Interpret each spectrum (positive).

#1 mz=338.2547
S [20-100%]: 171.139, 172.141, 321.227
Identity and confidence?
Tentative composition C16H36NO6+. Another ion of the same compound would help confirm this. RT 4.9 min.

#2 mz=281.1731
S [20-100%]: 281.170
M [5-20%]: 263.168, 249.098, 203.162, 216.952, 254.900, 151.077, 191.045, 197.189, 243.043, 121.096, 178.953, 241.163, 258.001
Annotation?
Tentative composition C14H26NaO4+. A better scan would help confirm this. RT 5.0 min.

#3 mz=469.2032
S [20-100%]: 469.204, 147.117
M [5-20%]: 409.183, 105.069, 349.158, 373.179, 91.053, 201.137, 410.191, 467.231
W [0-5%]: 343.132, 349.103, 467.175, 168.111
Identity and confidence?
Composition C21H34NaO10+; not identified further. A better scan would help confirm this. Estimated probability 0.90. RT 5.0 min.
Peak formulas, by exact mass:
469.204: precursor
409.183: C19H30NaO8+ loss of C2H4O2
147.117: C11H15+
105.069: C8H9+
91.053: C7H7+

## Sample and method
Source: Homo sapiens
Instrument: maXis impact HD
Sample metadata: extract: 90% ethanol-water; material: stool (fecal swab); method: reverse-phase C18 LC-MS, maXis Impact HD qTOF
Dataset: American Gut Phase 1 - Metabolomics
